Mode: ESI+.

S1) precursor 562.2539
strong (>30%): 70.066 [C4H8N+] 183.150 [C10H19N2O+] 211.145 [C11H19N2O2+] 316.188 [C14H26N3O5+]
medium (5-30%): 86.097 [C5H12N+] 171.077 [C7H11N2O3+] 219.080 247.075 [C9H15N2O4S+] 344.128 [C14H22N3O5S+]
weak (<5%): 56.050 [C3H6N+] 72.082 84.082 86.061 104.054 129.103 153.066 201.124 219.135 229.065 298.177 302.150 303.153
Result: Likely formula C23H39N5O9S ([M+H]+, ion C23H40N5O9S+). Confidence 0.81. tR 216 s.
Possible structures for C23H39N5O9S [M+H]+ (probability): CSCCC(NC(=O)C(N)CC(=O)O)C(=O)N1CCCC1C(=O)NC(CC(C)C)C(=O)NC(CO)C(=O)O (in silico) (0.11); something else (0.89)

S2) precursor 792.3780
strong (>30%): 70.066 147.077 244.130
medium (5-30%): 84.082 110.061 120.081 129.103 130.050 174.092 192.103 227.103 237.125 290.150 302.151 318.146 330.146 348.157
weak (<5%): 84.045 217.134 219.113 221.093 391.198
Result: Small ions: 147.077 C5H11N2O3+, 130.050 C5H8NO3+, 129.103 C6H13N2O+, 120.081 C8H10N+, 110.061 C6H8NO+, 84.082 C5H10N+. tR 216 s.

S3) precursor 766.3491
strong (>30%): 70.066 [C4H8N+] 169.134 [C9H17N2O+] 214.087 [C13H12NO2+] 227.104 [C10H15N2O4+] 244.098 [C14H14NO3+] 280.119 [C14H18NO5+] 311.140 [C18H19N2O3+] 341.150 [C19H21N2O4+] 359.161 [C19H23N2O5+]
medium (5-30%): 72.082 [C4H10N+] 86.061 [C4H8NO+] 86.097 [C5H12N+] 98.061 [C5H8NO+] 107.050 [C7H7O+] 116.071 [C5H10NO2+] 136.076 [C8H10NO+] 138.055 [C7H8NO2+] 197.129 [C10H17N2O2+] 226.087 [C14H12NO2+] 262.107 [C12H14N4O3+•] 326.173 [C15H24N3O5+] 339.136 [C19H19N2O4+]
Result: Ion formula probably C35H52N5O14+. Confidence 0.81. tR 216 s.

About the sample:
Instrument: Q Exactive
This injection: method: C18 reverse phase, positive ESI, Q Exactive; time: 6 h; extract: methanol-water 1:1; run type: medium control; treatment: chemical mixture added
Data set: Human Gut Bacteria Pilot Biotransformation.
Tags: biotransformation, hamburger
MassIVE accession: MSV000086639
